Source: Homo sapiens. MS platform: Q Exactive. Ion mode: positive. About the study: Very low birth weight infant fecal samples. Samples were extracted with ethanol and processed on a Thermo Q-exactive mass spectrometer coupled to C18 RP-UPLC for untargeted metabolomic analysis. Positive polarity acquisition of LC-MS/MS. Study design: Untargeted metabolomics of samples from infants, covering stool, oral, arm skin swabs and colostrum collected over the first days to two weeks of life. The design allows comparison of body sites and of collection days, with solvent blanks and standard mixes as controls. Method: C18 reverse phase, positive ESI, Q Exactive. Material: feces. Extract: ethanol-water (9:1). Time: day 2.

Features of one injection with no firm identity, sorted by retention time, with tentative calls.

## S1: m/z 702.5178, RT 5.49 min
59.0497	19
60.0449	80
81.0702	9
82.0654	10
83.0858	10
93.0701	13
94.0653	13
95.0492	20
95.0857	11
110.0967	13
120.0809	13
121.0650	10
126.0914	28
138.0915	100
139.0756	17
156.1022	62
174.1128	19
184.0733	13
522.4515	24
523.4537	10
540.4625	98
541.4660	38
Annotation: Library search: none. Ranked ion formulas (unconfirmed): C38H72NO10+ (94% of fragment height). Mass differences fit C6H10O5 to 540.4625, C6H12O6 to 522.4515. Fragments with one fitting formula: 120.0809 C8H10N+, 110.0967 C7H12N+, 95.0857 C7H11+, 94.0653 C6H8N+, 93.0701 C7H9+, 83.0858 C6H11+, 82.0654 C5H8N+, 81.0702 C6H9+, 60.0449 C2H6NO+, 59.0497 C3H7O+.

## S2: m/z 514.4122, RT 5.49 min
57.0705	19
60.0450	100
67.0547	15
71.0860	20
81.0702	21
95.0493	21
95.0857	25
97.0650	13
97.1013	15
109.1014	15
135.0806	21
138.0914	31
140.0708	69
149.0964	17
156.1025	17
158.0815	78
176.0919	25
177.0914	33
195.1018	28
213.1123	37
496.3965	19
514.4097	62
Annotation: Best ion formula, uncertain: C29H56NO6+. This scan alone may not settle the call.
Fragment ions: 57.0705: C4H9+; 67.0547: C5H7+; 71.0860: C5H11+; 81.0702: C6H9+; 95.0493: C6H7O+; 95.0857: C7H11+; 97.0650: C6H9O+; 97.1013: C7H13+; 109.1014: C8H13+; 135.0806: C9H11O+; 149.0964: C10H13O+; 156.1025: C8H14NO2+; 158.0815: C7H12NO3+; 176.0919: C7H14NO4+; 177.0914: C11H13O2+; 195.1018: C11H15O3+; 213.1123: C11H17O4+; 514.4097: C29H56NO6+ (precursor)

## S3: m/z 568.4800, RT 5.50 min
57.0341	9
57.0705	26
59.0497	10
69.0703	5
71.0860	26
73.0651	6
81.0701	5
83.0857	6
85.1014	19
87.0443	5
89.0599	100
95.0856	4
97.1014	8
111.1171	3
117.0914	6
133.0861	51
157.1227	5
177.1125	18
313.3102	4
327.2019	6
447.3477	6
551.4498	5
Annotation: Tentatively CCCCCCCCCCCCCCCCOCCOCCOCCOCCOCCOCCOCCO or a related isomer (C30H62O8, [M+NH4]+).
Fragment ions: 57.0341: C3H5O+; 57.0705: C4H9+; 59.0497: C3H7O+; 69.0703: C5H9+; 71.0860: C5H11+; 73.0651: C4H9O+; 81.0701: C6H9+; 83.0857: C6H11+; 85.1014: C6H13+; 87.0443: C4H7O2+; 97.1014: C7H13+; 117.0914: C6H13O2+; 157.1227: C9H17O2+; 327.2019: C14H31O8+; 551.4498: C30H63O8+ (NH3 lost)
Structure candidates for C30H62O8 [M+NH4]+, most likely first: CCCCCCCCCCCCCCCCOCCOCCOCCOCCOCCOCCOCCO (64%); none of these (36%)

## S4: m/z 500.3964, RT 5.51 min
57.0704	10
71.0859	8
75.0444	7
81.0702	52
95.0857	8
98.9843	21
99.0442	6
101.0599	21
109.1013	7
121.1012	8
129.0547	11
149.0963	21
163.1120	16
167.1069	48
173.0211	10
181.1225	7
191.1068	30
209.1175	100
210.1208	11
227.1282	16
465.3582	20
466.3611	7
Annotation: C28H54NO6+; most likely C28H50O6 as [M+NH4]+. No structure assigned. This scan alone may not settle the call.
Fragment ions: 57.0704: C4H9+; 71.0859: C5H11+; 75.0444: C3H7O2+; 81.0702: C6H9+; 95.0857: C7H11+; 99.0442: C5H7O2+; 101.0599: C5H9O2+; 109.1013: C8H13+; 121.1012: C9H13+; 129.0547: C6H9O3+; 149.0963: C10H13O+; 163.1120: C11H15O+; 167.1069: C10H15O2+; 181.1225: C11H17O2+; 191.1068: C12H15O2+; 209.1175: C12H17O3+; 227.1282: C12H19O4+; 465.3582: C28H49O5+ (H2O + NH3 lost)

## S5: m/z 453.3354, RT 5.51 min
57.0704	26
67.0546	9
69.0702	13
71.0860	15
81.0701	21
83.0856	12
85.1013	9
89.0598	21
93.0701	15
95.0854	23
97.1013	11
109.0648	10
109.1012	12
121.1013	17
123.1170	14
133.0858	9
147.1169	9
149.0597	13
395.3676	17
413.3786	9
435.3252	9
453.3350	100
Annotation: Ion formula C30H45O3+; adduct and structure open. This scan alone may not settle the call.
Fragment ions: 57.0704: C4H9+; 67.0546: C5H7+; 69.0702: C5H9+; 71.0860: C5H11+; 81.0701: C6H9+; 83.0856: C6H11+; 85.1013: C6H13+; 93.0701: C7H9+; 95.0854: C7H11+; 97.1013: C7H13+; 109.0648: C7H9O+; 109.1012: C8H13+; 121.1013: C9H13+; 123.1170: C9H15+; 147.1169: C11H15+; 149.0597: C9H9O2+; 435.3252: C30H43O2+ (H2O lost); 453.3350: C30H45O3+ (precursor)

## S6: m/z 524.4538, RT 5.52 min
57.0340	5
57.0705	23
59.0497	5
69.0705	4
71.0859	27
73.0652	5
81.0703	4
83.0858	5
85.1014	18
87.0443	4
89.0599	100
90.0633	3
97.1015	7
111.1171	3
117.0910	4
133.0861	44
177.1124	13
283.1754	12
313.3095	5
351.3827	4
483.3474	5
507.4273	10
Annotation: Tentatively CCCCCCCCCCCCCCCCOCCOCCOCCOCCOCCOCCO or a related isomer (C28H58O7, [M+NH4]+).
Fragment ions: 57.0340: C3H5O+; 57.0705: C4H9+; 59.0497: C3H7O+; 71.0859: C5H11+; 73.0652: C4H9O+; 83.0858: C6H11+; 85.1014: C6H13+; 97.1015: C7H13+; 283.1754: C12H27O7+; 507.4273: C28H59O7+ (NH3 lost)
Structure candidates for C28H58O7 [M+NH4]+, most likely first: CCCCCCCCCCCCCCCCOCCOCCOCCOCCOCCOCCO (64%); none of these (36%)

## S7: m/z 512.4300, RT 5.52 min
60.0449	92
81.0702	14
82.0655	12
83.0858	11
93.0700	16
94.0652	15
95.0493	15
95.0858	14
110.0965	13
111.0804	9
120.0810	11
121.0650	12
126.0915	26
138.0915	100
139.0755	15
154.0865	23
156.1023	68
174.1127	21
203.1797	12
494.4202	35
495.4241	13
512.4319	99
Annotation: Best ion formula, uncertain: C30H58NO5+. This scan alone may not settle the call.
Fragment ions: 81.0702: C6H9+; 83.0858: C6H11+; 93.0700: C7H9+; 95.0493: C6H7O+; 95.0858: C7H11+; 111.0804: C7H11O+; 121.0650: C8H9O+; 139.0755: C8H11O2+; 154.0865: C8H12NO2+; 156.1023: C8H14NO2+; 174.1127: C8H16NO3+; 203.1797: C15H23+; 494.4202: C30H56NO4+ (H2O lost); 512.4319: C30H58NO5+ (precursor)

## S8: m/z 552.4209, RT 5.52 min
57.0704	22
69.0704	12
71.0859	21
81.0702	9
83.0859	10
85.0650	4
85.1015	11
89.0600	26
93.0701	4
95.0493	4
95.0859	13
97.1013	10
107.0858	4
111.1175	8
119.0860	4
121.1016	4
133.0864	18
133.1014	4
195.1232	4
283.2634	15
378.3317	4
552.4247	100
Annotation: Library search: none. No formula scored well. Fragments with one fitting formula: 133.1014 C10H13+, 121.1016 C9H13+, 119.0860 C9H11+, 111.1175 C8H15+, 107.0858 C8H11+, 97.1013 C7H13+, 95.0859 C7H11+, 93.0701 C7H9+, 89.0600 C4H9O2+, 85.1015 C6H13+, 83.0859 C6H11+, 81.0702 C6H9+, 71.0859 C5H11+, 69.0704 C5H9+, 57.0704 C4H9+. Possible markers: 89.0600 (polyethylene glycol unit).

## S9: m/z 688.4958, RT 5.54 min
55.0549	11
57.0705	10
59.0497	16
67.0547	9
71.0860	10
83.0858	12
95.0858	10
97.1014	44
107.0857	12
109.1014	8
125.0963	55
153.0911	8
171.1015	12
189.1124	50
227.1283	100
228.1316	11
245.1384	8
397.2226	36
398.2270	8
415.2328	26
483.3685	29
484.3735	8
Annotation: Best ion formula, uncertain: C37H70NO10+.
Fragment ions: 55.0549: C4H7+; 57.0705: C4H9+; 59.0497: C3H7O+; 67.0547: C5H7+; 71.0860: C5H11+; 83.0858: C6H11+; 95.0858: C7H11+; 97.1014: C7H13+; 107.0857: C8H11+; 109.1014: C8H13+; 125.0963: C8H13O+; 153.0911: C9H13O2+; 171.1015: C9H15O3+; 189.1124: C9H17O4+; 227.1283: C12H19O4+; 245.1384: C12H21O5+; 415.2328: C21H35O8+; 483.3685: C28H51O6+

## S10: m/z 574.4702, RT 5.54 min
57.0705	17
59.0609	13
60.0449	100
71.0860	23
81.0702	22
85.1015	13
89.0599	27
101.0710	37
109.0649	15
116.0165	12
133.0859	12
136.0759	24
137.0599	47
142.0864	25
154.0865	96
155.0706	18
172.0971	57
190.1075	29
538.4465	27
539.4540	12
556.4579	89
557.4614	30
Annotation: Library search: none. Ranked ion formulas (unconfirmed): C32H64NO7+ (87% of fragment height). The first would be C32H63NO7 as [M+H]+. If C32H64NO7+: main product ions: 556.4579 C32H62NO6+, 538.4465 C32H60NO5+, 190.1075 C8H16NO4+, 172.0971 C8H14NO3+, 155.0706 C8H11O3+, 154.0865 C8H12NO2+, 142.0864 C7H12NO2+, 137.0599 C8H9O2+, 136.0759 C8H10NO+, 109.0649 C7H9O+, 85.1015 C6H13+, 81.0702 C6H9+, 71.0860 C5H11+, 60.0449 C2H6NO+, 57.0705 C4H9+. Mass differences fit H2O to 556.4579.

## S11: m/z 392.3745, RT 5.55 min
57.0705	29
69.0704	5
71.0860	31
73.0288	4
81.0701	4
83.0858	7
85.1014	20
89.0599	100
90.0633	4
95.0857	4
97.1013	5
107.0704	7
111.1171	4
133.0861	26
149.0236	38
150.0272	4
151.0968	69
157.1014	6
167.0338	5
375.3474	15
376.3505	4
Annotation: Tentatively 2-[2-(2-hexadecoxyethoxy)ethoxy]ethanol, CCCCCCCCCCCCCCCCOCCOCCOCCO or a related isomer (C22H46O4, [M+NH4]+).
Fragment ions: 57.0705: C4H9+; 69.0704: C5H9+; 71.0860: C5H11+; 73.0288: C3H5O2+; 83.0858: C6H11+; 85.1014: C6H13+; 97.1013: C7H13+; 107.0704: C4H11O3+; 151.0968: C6H15O4+; 375.3474: C22H47O4+ (NH3 lost)
Structure candidates for C22H46O4 [M+NH4]+, most likely first: 2-[2-(2-hexadecoxyethoxy)ethoxy]ethanol, CCCCCCCCCCCCCCCCOCCOCCOCCO (51%); 2-[2-[2-(2-hexyldecoxy)ethoxy]ethoxy]ethanol, CCCCCCCCC(CCCCCC)COCCOCCOCCO (4%); CC(C)CCCCCCCCCCCCCOCCOCCOCCO (in silico) (3%); none of these (42%)

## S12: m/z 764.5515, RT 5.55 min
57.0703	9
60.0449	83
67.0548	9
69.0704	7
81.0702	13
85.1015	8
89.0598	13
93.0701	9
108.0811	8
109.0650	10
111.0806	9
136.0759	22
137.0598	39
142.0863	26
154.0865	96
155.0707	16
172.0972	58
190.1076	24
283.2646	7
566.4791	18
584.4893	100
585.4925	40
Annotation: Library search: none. No formula scored well. Mass differences fit C6H12O6 to 584.4893. Fragments with one fitting formula: 108.0811 C7H10N+, 93.0701 C7H9+, 89.0598 C4H9O2+, 85.1015 C6H13+, 81.0702 C6H9+, 69.0704 C5H9+, 67.0548 C5H7+, 60.0449 C2H6NO+, 57.0703 C4H9+.

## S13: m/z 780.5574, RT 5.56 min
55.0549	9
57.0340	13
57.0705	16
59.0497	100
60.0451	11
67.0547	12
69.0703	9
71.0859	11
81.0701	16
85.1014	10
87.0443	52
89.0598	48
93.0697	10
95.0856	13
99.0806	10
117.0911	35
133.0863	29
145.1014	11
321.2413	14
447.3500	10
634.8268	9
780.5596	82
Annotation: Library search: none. No formula scored well. Fragments with one fitting formula: 145.1014 C11H13+, 95.0856 C7H11+, 93.0697 C7H9+, 89.0598 C4H9O2+, 87.0443 C4H7O2+, 85.1014 C6H13+, 81.0701 C6H9+, 71.0859 C5H11+, 69.0703 C5H9+, 67.0547 C5H7+, 60.0451 C2H6NO+, 59.0497 C3H7O+, 57.0705 C4H9+, 57.0340 C3H5O+, 55.0549 C4H7+. Possible markers: 89.0598 (polyethylene glycol unit).

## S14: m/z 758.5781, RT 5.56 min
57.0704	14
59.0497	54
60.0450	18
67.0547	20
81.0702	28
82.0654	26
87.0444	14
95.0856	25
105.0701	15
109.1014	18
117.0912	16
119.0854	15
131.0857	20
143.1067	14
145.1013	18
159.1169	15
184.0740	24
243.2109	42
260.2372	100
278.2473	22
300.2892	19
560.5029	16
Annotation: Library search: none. Ranked ion formulas (unconfirmed): C42H80NO10+ (100% of fragment height). Fragments with one fitting formula: 159.1169 C12H15+, 145.1013 C11H13+, 131.0857 C10H11+, 119.0854 C9H11+, 109.1014 C8H13+, 105.0701 C8H9+, 95.0856 C7H11+, 87.0444 C4H7O2+, 82.0654 C5H8N+, 81.0702 C6H9+, 67.0547 C5H7+, 60.0450 C2H6NO+, 59.0497 C3H7O+, 57.0704 C4H9+.

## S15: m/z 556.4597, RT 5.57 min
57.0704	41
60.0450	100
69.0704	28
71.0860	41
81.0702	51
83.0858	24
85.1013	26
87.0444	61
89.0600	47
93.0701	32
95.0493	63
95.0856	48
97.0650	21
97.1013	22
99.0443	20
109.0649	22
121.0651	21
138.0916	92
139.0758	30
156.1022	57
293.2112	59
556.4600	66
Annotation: Best ion formula, uncertain: C32H62NO6+. This scan alone may not settle the call.
Fragment ions: 57.0704: C4H9+; 69.0704: C5H9+; 71.0860: C5H11+; 81.0702: C6H9+; 83.0858: C6H11+; 85.1013: C6H13+; 87.0444: C4H7O2+; 93.0701: C7H9+; 95.0493: C6H7O+; 95.0856: C7H11+; 97.0650: C6H9O+; 97.1013: C7H13+; 99.0443: C5H7O2+; 109.0649: C7H9O+; 121.0651: C8H9O+; 139.0758: C8H11O2+; 156.1022: C8H14NO2+; 293.2112: C18H29O3+; 556.4600: C32H62NO6+ (precursor)

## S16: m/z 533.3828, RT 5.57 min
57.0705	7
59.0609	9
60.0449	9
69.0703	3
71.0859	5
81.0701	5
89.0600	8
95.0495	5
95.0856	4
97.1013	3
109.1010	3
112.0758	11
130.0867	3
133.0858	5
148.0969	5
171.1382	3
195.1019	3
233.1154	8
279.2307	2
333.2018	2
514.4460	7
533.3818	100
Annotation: C30H54NaO6+; most likely C30H54O6 as [M+Na]+. No structure assigned. This scan alone may not settle the call.
Fragment ions: 57.0705: C4H9+; 69.0703: C5H9+; 71.0859: C5H11+; 81.0701: C6H9+; 95.0495: C6H7O+; 95.0856: C7H11+; 97.1013: C7H13+; 109.1010: C8H13+; 171.1382: C10H19O2+; 195.1019: C11H15O3+; 233.1154: C12H18NaO3+; 333.2018: C18H30NaO4+; 533.3818: C30H54NaO6+ (precursor)

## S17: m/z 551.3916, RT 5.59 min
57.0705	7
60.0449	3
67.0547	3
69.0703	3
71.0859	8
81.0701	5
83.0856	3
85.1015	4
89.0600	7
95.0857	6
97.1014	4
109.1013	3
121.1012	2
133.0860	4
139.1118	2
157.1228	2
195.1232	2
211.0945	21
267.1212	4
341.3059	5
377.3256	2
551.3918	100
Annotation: Best ion formula, uncertain: C30H56NaO7+.
Fragment ions: 57.0705: C4H9+; 67.0547: C5H7+; 69.0703: C5H9+; 71.0859: C5H11+; 81.0701: C6H9+; 83.0856: C6H11+; 85.1015: C6H13+; 95.0857: C7H11+; 97.1014: C7H13+; 109.1013: C8H13+; 121.1012: C9H13+; 139.1118: C9H15O+; 157.1228: C9H17O2+; 195.1232: C8H19O5+; 211.0945: C9H16NaO4+; 341.3059: C21H41O3+; 377.3256: C21H45O5+; 551.3918: C30H56NaO7+ (precursor)

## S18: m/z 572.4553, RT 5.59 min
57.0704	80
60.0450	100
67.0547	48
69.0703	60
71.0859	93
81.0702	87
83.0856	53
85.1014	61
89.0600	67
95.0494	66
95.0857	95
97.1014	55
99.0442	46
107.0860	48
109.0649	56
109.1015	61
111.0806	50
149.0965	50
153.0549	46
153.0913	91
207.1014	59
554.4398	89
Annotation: Best ion formula, uncertain: C32H62NO7+. This scan alone may not settle the call.
Fragment ions: 57.0704: C4H9+; 67.0547: C5H7+; 69.0703: C5H9+; 71.0859: C5H11+; 81.0702: C6H9+; 83.0856: C6H11+; 85.1014: C6H13+; 95.0494: C6H7O+; 95.0857: C7H11+; 97.1014: C7H13+; 99.0442: C5H7O2+; 107.0860: C8H11+; 109.0649: C7H9O+; 109.1015: C8H13+; 111.0806: C7H11O+; 149.0965: C10H13O+; 153.0549: C8H9O3+; 153.0913: C9H13O2+; 207.1014: C12H15O3+; 554.4398: C32H60NO6+ (H2O lost)

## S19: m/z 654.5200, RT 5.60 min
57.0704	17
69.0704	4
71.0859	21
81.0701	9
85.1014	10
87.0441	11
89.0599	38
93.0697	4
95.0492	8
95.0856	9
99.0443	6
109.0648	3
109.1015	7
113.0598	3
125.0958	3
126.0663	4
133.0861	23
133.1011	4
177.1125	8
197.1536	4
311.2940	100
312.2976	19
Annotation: Tentatively CCCCCCCCCCCCCCCCCC(=O)OCCOCCOCCOCCOCCOCCOCCOCCO or a related isomer (C34H68O10, [M+NH4]+).
Fragment ions: 57.0704: C4H9+; 71.0859: C5H11+; 81.0701: C6H9+; 85.1014: C6H13+; 87.0441: C4H7O2+; 93.0697: C7H9+; 95.0492: C6H7O+; 95.0856: C7H11+; 99.0443: C5H7O2+; 109.1015: C8H13+; 133.1011: C10H13+; 311.2940: C20H39O2+
Structure candidates for C34H68O10 [M+NH4]+, most likely first: CCCCCCCCCCCCCCCCCC(=O)OCCOCCOCCOCCOCCOCCOCCOCCO (32%); none of these (68%)

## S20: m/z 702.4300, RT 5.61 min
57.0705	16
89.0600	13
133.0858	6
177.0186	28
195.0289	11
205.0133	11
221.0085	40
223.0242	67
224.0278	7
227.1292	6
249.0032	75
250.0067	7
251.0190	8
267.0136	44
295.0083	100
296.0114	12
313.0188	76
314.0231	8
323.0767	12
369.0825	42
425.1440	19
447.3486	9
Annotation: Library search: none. No formula scored well. Fragments with one fitting formula: 89.0600 C4H9O2+, 57.0705 C4H9+.

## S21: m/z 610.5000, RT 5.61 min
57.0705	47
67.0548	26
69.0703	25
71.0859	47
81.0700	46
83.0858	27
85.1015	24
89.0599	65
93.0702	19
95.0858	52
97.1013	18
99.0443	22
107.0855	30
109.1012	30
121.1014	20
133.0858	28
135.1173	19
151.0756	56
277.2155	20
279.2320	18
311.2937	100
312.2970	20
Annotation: C36H68NO6+; most likely C36H64O6 as [M+NH4]+. No structure assigned. This scan alone may not settle the call.
Fragment ions: 57.0705: C4H9+; 67.0548: C5H7+; 69.0703: C5H9+; 71.0859: C5H11+; 81.0700: C6H9+; 83.0858: C6H11+; 85.1015: C6H13+; 93.0702: C7H9+; 95.0858: C7H11+; 97.1013: C7H13+; 99.0443: C5H7O2+; 107.0855: C8H11+; 109.1012: C8H13+; 121.1014: C9H13+; 135.1173: C10H15+; 151.0756: C9H11O2+; 277.2155: C18H29O2+; 279.2320: C18H31O2+; 311.2937: C20H39O2+

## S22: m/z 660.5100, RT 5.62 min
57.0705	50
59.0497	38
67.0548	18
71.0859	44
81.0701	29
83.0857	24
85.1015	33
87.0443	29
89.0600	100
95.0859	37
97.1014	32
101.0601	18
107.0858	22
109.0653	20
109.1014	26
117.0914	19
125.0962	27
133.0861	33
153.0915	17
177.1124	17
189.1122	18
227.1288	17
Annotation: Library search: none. No formula scored well. Fragments with one fitting formula: 109.1014 C8H13+, 109.0653 C7H9O+, 107.0858 C8H11+, 97.1014 C7H13+, 95.0859 C7H11+, 89.0600 C4H9O2+, 87.0443 C4H7O2+, 85.1015 C6H13+, 83.0857 C6H11+, 81.0701 C6H9+, 71.0859 C5H11+, 67.0548 C5H7+, 59.0497 C3H7O+, 57.0705 C4H9+. Possible markers: 89.0600 (polyethylene glycol unit).
